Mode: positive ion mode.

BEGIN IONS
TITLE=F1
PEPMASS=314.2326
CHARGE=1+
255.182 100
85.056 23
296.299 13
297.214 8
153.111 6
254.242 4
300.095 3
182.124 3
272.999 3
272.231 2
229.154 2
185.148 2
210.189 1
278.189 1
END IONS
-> Tentative composition C17H32NO4+. A better scan would help confirm this. Estimated probability 0.78. Eluted at 3.2 min.

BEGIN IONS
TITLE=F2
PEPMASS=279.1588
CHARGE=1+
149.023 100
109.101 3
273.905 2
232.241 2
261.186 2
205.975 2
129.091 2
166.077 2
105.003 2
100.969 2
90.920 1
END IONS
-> Tentatively Dibutyl phthalate, CCCCOC(=O)c1ccccc1C(=O)OCCCC or a related isomer (C16H22O4, [M+H]+). Class: Benzene and substituted derivatives. Estimated probability 0.51. Eluted at 3.4 min.
Ranked candidates for C16H22O4 [M+H]+: Dibutyl phthalate, CCCCOC(=O)c1ccccc1C(=O)OCCCC (0.51); Diisobutyl phthalate, CC(C)COC(=O)c1ccccc1C(=O)OCC(C)C (0.07); MEHP, CCCCC(CC)COC(=O)c1ccccc1C(=O)O (0.05); not listed (0.37)

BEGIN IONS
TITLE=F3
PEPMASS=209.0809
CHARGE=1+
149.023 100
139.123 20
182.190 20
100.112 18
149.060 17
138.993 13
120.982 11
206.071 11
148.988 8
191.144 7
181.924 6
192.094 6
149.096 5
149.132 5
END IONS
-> Peaks explained: 149.060 C9H9O2+, 149.023 C8H5O3+. Tentative composition C11H13O4+. Estimated probability 0.53. Eluted at 3.3 min.

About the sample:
MS platform: LTQ Velos ETD
Run type: pooled QC
Method: LC-MS/MS lipidomics positive mode
Study: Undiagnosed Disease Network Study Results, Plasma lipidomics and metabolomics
